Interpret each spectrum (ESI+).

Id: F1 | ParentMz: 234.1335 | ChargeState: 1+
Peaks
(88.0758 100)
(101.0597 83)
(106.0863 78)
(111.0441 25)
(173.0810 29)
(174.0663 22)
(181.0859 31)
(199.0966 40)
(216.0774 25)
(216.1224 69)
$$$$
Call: Composition C10H20NO5+; not identified further. A better scan would help confirm this. Elutes at 105 s.
Annotated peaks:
- m/z 88.0758 C4H10NO+
- m/z 101.0597 C5H9O2+
- m/z 106.0863 C4H12NO2+
- m/z 111.0441 C6H7O2+
- m/z 173.0810 C8H13O4+ (C2H7NO lost)
- m/z 181.0859 C10H13O3+ (2 H2O + NH3 lost)
- m/z 199.0966 C10H15O4+ (H2O + NH3 lost)
- m/z 216.1224 C10H18NO4+ (H2O lost)

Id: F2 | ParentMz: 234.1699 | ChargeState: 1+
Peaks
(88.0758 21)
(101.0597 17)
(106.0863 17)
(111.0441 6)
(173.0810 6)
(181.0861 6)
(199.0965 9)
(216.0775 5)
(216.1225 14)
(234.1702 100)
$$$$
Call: Ion formula probably C11H24NO4+. Elutes at 105 s.
Annotated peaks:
- m/z 88.0758 C4H10NO+
- m/z 101.0597 C5H9O2+
- m/z 106.0863 C4H12NO2+
- m/z 111.0441 C6H7O2+
- m/z 234.1702 C11H24NO4+ (precursor)

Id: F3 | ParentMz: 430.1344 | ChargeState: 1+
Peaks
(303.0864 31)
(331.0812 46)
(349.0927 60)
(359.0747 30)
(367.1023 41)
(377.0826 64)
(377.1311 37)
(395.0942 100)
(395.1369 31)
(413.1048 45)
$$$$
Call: Composition C18H24NO11+; not identified further. Elutes at 106 s.
Annotated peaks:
- m/z 303.0864 C16H15O6+
- m/z 331.0812 C17H15O7+ (CH9NO4 lost)
- m/z 349.0927 C17H17O8+ (CH7NO3 lost)
- m/z 367.1023 C17H19O9+ (CH5NO2 lost)
- m/z 377.1311 C15H23NO10+•

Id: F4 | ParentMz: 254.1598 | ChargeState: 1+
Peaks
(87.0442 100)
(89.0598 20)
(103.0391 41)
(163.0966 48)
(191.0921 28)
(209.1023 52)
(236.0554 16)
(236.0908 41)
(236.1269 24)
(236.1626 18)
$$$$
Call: Likely formula C10H20O6 ([M+NH4]+, ion C10H24NO6+). Elutes at 109 s.
Annotated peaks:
- m/z 87.0442 C4H7O2+
- m/z 89.0598 C4H9O2+
- m/z 103.0391 C4H7O3+
- m/z 163.0966 C7H15O4+ (C3H9NO2 lost)
- m/z 191.0921 C8H15O5+ (C2H9NO lost)
- m/z 209.1023 C8H17O6+ (C2H7N lost)

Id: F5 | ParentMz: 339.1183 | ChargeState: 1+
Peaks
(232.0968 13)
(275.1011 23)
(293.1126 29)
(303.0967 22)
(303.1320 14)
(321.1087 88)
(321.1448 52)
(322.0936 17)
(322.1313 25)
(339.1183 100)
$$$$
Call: Likely formula C15H18N2O7 ([M+H]+, ion C15H19N2O7+). Elutes at 112 s.
Annotated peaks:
- m/z 232.0968 C13H14NO3+
- m/z 275.1011 C11H17NO7+•
- m/z 293.1126 C14H17N2O5+ (CH2O2 lost)
- m/z 321.1087 C15H17N2O6+ (H2O lost)
- m/z 339.1183 C15H19N2O7+ (precursor)

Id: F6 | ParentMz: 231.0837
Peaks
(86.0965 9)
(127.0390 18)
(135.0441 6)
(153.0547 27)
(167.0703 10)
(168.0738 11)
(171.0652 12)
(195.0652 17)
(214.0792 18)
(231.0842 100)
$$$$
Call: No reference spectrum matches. No confident formula. Elutes at 114 s.

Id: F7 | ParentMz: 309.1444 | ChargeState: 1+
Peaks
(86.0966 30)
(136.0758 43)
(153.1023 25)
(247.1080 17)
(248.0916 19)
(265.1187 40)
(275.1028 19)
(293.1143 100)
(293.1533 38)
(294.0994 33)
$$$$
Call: Composition C15H21N2O5+; not identified further. A better scan would help confirm this. Elutes at 116 s.
Annotated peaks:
- m/z 86.0966 C5H12N+
- m/z 136.0758 C8H10NO+
- m/z 153.1023 C8H13N2O+
- m/z 247.1080 C13H15N2O3+ (C2H6O2 lost)
- m/z 248.0916 C13H14NO4+ (C2H7NO lost)
- m/z 265.1187 C13H17N2O4+ (C2H4O lost)
- m/z 275.1028 C14H15N2O4+ (CH6O lost)
- m/z 293.1143 C14H17N2O5+ (CH4 lost)

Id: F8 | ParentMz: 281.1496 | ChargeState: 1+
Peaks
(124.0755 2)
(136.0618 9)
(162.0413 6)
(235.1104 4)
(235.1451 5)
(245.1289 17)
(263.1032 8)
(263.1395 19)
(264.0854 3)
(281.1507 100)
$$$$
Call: Composition C14H21N2O4+; not identified further. A better scan would help confirm this. Elutes at 119 s.
Structure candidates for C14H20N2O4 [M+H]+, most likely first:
- 2-(5-aminopentanoylamino)-3-(4-hydroxyphenyl)propanoic acid, NCCCCC(=O)NC(Cc1ccc(O)cc1)C(=O)O: 23%
- something else: 77%
Annotated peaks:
- m/z 124.0755 C7H10NO+
- m/z 235.1451 C13H19N2O2+ (CH2O2 lost)
- m/z 245.1289 C14H17N2O2+ (2 H2O lost)
- m/z 263.1395 C14H19N2O3+ (H2O lost)
- m/z 281.1507 C14H21N2O4+ (precursor)

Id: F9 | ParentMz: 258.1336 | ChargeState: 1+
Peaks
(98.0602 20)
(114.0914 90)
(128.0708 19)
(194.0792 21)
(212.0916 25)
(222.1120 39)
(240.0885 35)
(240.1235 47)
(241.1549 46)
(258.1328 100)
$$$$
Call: Ion formula probably C12H20NO5+. Elutes at 121 s.
Annotated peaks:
- m/z 98.0602 C5H8NO+
- m/z 114.0914 C6H12NO+
- m/z 128.0708 C6H10NO2+
- m/z 212.0916 C10H14NO4+ (C2H6O lost)
- m/z 222.1120 C12H16NO3+ (2 H2O lost)
- m/z 240.1235 C12H18NO4+ (H2O lost)
- m/z 258.1328 C12H20NO5+ (precursor)

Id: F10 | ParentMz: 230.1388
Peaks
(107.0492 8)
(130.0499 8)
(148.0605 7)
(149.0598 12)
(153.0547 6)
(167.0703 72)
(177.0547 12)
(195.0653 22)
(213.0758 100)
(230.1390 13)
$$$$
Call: Composition C11H20NO4+; not identified further. Much of the strong signal is not assigned to this ion. Elutes at 123 s.

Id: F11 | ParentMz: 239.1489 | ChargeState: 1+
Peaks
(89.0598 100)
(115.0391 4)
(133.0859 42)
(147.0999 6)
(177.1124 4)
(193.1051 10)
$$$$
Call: [M+H]+ of C10H22O6, probably pentaethylene glycol, OCCOCCOCCOCCOCCO. Likely class: Organooxygen compounds. Elutes at 132 s.
Structure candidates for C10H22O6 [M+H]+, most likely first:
- pentaethylene glycol, OCCOCCOCCOCCOCCO: 83%
- something else: 17%
Annotated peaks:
- m/z 89.0598 C4H9O2+ from *CCOCCO
- m/z 115.0391 C5H7O3+
- m/z 133.0859 C6H13O3+ from *CCOCCOCCO

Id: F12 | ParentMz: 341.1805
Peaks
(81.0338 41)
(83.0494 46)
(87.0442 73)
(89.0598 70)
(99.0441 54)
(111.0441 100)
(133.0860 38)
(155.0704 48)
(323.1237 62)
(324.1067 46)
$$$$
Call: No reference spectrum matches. Formula candidates: C14H29O9+, score 0.50. Small ions: 133.0860 C6H13O3+, 111.0441 C6H7O2+, 99.0441 C5H7O2+, 89.0598 C4H9O2+, 87.0442 C4H7O2+, 83.0494 C5H7O+, 81.0338 C5H5O+. Elutes at 133 s.

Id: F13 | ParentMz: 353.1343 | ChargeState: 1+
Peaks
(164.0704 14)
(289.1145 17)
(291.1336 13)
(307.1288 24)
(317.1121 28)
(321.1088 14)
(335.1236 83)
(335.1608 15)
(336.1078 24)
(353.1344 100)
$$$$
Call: Ion formula probably C16H21N2O7+. Elutes at 134 s.
Annotated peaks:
- m/z 164.0704 C9H10NO2+
- m/z 291.1336 C15H19N2O4+ (CH2O3 lost)
- m/z 307.1288 C15H19N2O5+ (CH2O2 lost)
- m/z 321.1088 C15H17N2O6+ (CH4O lost)
- m/z 335.1236 C16H19N2O6+ (H2O lost)
- m/z 336.1078 C16H18NO7+ (NH3 lost)
- m/z 353.1344 C16H21N2O7+ (precursor)

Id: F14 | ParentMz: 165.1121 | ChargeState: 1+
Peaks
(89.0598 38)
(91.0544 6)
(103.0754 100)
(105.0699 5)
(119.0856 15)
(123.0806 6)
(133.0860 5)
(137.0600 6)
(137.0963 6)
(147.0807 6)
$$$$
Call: [M+H]+ of C7H16O4; a weak lead is Triethylene glycol monomethyl ether, COCCOCCOCCO or something close to it. Elutes at 135 s.
Structure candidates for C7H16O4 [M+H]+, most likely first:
- Triethylene glycol monomethyl ether, COCCOCCOCCO: 10%
- something else: 90%
Annotated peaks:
- m/z 89.0598 C4H9O2+ (C3H8O2 lost)
- m/z 103.0754 C5H11O2+ (C2H6O2 lost)
- m/z 133.0860 C6H13O3+ (CH4O lost)

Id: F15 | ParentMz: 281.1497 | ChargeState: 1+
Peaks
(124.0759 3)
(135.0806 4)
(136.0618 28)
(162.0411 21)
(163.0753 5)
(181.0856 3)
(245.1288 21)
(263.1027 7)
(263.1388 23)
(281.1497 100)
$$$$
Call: Ion formula probably C14H21N2O4+. Elutes at 140 s.
Annotated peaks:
- m/z 124.0759 C7H10NO+
- m/z 135.0806 C9H11O+
- m/z 163.0753 C10H11O2+
- m/z 181.0856 C10H13O3+
- m/z 245.1288 C14H17N2O2+ (2 H2O lost)
- m/z 263.1388 C14H19N2O3+ (H2O lost)
- m/z 281.1497 C14H21N2O4+ (precursor)

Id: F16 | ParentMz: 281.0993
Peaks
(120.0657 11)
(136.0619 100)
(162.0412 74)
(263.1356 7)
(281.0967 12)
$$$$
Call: [M+H]+ of C10H12N6O4; best candidate, uncertain: 3-hydroxy-2-(7H-purin-6-ylcarbamoylamino)butanoic acid, CC(O)C(NC(=O)Nc1ncnc2nc[nH]c12)C(=O)O. Elutes at 148 s.
Structure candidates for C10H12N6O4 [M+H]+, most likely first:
- 3-hydroxy-2-(7H-purin-6-ylcarbamoylamino)butanoic acid, CC(O)C(NC(=O)Nc1ncnc2nc[nH]c12)C(=O)O: 66%
- something else: 34%
Annotated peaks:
- m/z 120.0657 C4H10NO3+
- m/z 136.0619 C5H6N5+
- m/z 162.0412 C6H4N5O+
- m/z 281.0967 C10H13N6O4+ (precursor)

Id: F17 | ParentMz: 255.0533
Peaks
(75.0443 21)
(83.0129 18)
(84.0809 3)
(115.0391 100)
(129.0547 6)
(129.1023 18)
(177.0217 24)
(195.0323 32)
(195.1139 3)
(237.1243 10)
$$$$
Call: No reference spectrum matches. Formula candidates: C8H15O7S+, score 0.52; C10H12N2O4P+, score 0.17. Top candidate: [M+H]+ of C8H14O7S. If C8H15O7S+: fragments: 195.0323 C6H11O5S+, 177.0217 C6H9O4S+, 129.0547 C6H9O3+, 115.0391 C5H7O3+, 83.0129 C4H3O2+, 75.0443 C3H7O2+. Losses from the precursor: C2H4O2 to 195.0323. Elutes at 149 s.

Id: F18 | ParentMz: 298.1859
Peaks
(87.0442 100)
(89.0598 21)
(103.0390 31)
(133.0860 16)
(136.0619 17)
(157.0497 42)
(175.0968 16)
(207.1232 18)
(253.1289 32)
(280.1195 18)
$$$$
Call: Ion formula probably C12H28NO7+. Elutes at 152 s.
Annotated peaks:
- m/z 87.0442 C4H7O2+
- m/z 89.0598 C4H9O2+
- m/z 103.0390 C4H7O3+
- m/z 133.0860 C6H13O3+
- m/z 157.0497 C7H9O4+
- m/z 207.1232 C9H19O5+ (C3H9NO2 lost)
- m/z 253.1289 C10H21O7+ (C2H7N lost)

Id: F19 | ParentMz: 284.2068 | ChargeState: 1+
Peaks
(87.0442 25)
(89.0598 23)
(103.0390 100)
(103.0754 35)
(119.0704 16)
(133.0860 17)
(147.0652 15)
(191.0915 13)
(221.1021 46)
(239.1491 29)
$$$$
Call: Ion formula probably C12H30NO6+. Elutes at 152 s.
Annotated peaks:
- m/z 87.0442 C4H7O2+
- m/z 89.0598 C4H9O2+
- m/z 103.0390 C4H7O3+
- m/z 103.0754 C5H11O2+
- m/z 119.0704 C5H11O3+
- m/z 133.0860 C6H13O3+
- m/z 147.0652 C6H11O4+
- m/z 239.1491 C10H23O6+ (C2H7N lost)

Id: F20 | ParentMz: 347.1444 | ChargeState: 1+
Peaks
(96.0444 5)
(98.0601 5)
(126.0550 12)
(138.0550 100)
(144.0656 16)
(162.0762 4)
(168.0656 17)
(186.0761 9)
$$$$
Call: [M+H-H2O]+ of C14H24N2O9; best candidate, uncertain: (NAM)-A, CC(=O)NC1C(O)OC(CO)C(O)C1OC(C)C(=O)NC(C)C(=O)O. Elutes at 153 s.
Structure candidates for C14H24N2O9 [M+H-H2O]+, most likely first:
- (NAM)-A, CC(=O)NC1C(O)OC(CO)C(O)C1OC(C)C(=O)NC(C)C(=O)O: 51%
- something else: 49%
Annotated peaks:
- m/z 96.0444 C5H6NO+
- m/z 98.0601 C5H8NO+
- m/z 126.0550 C6H8NO2+
- m/z 138.0550 C7H8NO2+
- m/z 144.0656 C6H10NO3+
- m/z 168.0656 C8H10NO3+
- m/z 186.0761 C8H12NO4+

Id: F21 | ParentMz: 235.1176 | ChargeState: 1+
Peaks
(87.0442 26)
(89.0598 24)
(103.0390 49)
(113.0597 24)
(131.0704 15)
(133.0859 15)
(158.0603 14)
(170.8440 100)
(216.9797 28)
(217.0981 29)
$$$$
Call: Composition C10H19O6+; not identified further. A better scan would help confirm this. Elutes at 155 s.

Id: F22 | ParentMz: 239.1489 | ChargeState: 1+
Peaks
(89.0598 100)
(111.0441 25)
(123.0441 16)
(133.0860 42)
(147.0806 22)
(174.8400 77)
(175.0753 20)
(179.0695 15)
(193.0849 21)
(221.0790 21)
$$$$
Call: Ion formula probably C10H23O6+. Elutes at 156 s.

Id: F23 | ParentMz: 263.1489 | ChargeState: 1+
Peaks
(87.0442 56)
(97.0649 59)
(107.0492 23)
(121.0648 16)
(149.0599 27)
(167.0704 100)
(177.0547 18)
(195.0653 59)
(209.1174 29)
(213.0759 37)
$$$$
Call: Ion formula probably C12H23O6+. Elutes at 161 s.
Annotated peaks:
- m/z 87.0442 C4H7O2+
- m/z 97.0649 C6H9O+
- m/z 107.0492 C7H7O+
- m/z 121.0648 C8H9O+
- m/z 149.0599 C9H9O2+
- m/z 167.0704 C9H11O3+ (C3H12O3 lost)
- m/z 209.1174 C12H17O3+ (3 H2O lost)

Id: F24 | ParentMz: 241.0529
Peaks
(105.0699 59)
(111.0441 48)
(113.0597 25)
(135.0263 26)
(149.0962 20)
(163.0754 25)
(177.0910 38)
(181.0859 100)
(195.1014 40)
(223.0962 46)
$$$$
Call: Ion formula probably C11H13O4S+. A better scan would help confirm this. Elutes at 165 s.
Annotated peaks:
- m/z 105.0699 C8H9+
- m/z 111.0441 C6H7O2+
- m/z 113.0597 C6H9O2+
- m/z 135.0263 C8H7S+
- m/z 149.0962 C10H13O+ (CO3S lost)
- m/z 163.0754 C10H11O2+ (CH2O2S lost)
- m/z 177.0910 C11H13O2+ (O2S lost)
- m/z 181.0859 C10H13O3+ (COS lost)

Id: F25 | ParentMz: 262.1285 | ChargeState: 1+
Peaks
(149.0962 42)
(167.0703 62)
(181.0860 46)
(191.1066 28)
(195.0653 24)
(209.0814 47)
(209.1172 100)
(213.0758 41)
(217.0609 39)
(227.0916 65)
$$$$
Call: Ion formula probably C11H20NO6+. Elutes at 167 s.
Annotated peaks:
- m/z 149.0962 C10H13O+
- m/z 167.0703 C9H11O3+ (C2H9NO3 lost)
- m/z 181.0860 C10H13O3+ (CH7NO3 lost)
- m/z 195.0653 C10H11O4+ (CH9NO2 lost)
- m/z 209.0814 C11H13O4+ (2 H2O + NH3 lost)
- m/z 213.0758 C10H13O5+ (CH7NO lost)
- m/z 227.0916 C11H15O5+ (H2O + NH3 lost)

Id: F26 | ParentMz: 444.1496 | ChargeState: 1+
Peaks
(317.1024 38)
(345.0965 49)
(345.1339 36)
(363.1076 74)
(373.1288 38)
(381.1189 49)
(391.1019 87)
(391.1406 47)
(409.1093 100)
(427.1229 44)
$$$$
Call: Composition C19H26NO11+; not identified further. Elutes at 167 s.
Annotated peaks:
- m/z 317.1024 C17H17O6+
- m/z 345.0965 C18H17O7+ (CH9NO4 lost)
- m/z 363.1076 C18H19O8+ (CH7NO3 lost)
- m/z 381.1189 C18H21O9+ (CH5NO2 lost)
- m/z 391.1019 C19H19O9+ (2 H2O + NH3 lost)
- m/z 427.1229 C19H23O11+ (NH3 lost)

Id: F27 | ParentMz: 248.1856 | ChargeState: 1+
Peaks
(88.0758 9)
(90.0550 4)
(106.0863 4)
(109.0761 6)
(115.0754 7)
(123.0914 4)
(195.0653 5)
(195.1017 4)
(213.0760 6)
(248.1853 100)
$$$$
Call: Ion formula probably C12H26NO4+. Elutes at 168 s.

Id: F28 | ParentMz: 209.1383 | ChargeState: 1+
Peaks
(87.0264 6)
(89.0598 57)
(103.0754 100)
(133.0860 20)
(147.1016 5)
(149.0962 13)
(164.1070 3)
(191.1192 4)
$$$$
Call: [M+H]+ of C9H20O5, probably COCCOCCOCCOCCO. Elutes at 172 s.
Structure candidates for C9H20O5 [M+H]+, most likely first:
- COCCOCCOCCOCCO: 80%
- something else: 20%
Annotated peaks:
- m/z 89.0598 C4H9O2+
- m/z 103.0754 C5H11O2+ from *CCOCCOC
- m/z 133.0860 C6H13O3+ (C3H8O2 lost)
- m/z 147.1016 C7H15O3+ from *CCOCCOCCOC

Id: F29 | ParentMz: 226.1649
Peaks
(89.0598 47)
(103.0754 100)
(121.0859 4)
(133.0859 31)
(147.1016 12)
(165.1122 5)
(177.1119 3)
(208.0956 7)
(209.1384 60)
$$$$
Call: [M+NH4]+ of C9H20O5, probably COCCOCCOCCOCCO. Elutes at 174 s.
Structure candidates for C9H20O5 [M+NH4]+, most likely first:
- COCCOCCOCCOCCO: 71%
- something else: 29%
Annotated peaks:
- m/z 89.0598 C4H9O2+
- m/z 103.0754 C5H11O2+ from *CCOCCOC
- m/z 133.0859 C6H13O3+ (C3H11NO2 lost)
- m/z 147.1016 C7H15O3+ from *CCOCCOCCOC
- m/z 165.1122 C7H17O4+ (C2H7NO lost)
- m/z 209.1384 C9H21O5+ (NH3 lost)

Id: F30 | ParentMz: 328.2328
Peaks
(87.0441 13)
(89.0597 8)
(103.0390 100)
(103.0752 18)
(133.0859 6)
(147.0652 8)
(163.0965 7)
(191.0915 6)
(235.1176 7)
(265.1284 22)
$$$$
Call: Likely formula C14H30O7 ([M+NH4]+, ion C14H34NO7+). Likely class: Organooxygen compounds. Elutes at 177 s.
Annotated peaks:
- m/z 87.0441 C4H7O2+
- m/z 89.0597 C4H9O2+
- m/z 103.0390 C4H7O3+
- m/z 103.0752 C5H11O2+
- m/z 133.0859 C6H13O3+
- m/z 147.0652 C6H11O4+
- m/z 163.0965 C7H15O4+

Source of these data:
Source given for the study: environmental samples
Mass spectrometer: Q Exactive
Study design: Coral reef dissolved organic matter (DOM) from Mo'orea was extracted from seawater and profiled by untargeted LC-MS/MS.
Setting: coral reef, Mo'orea
Method: Q Exactive LC-MS/MS, PPL extract
Material: seawater DOM (PPL extract)
Project: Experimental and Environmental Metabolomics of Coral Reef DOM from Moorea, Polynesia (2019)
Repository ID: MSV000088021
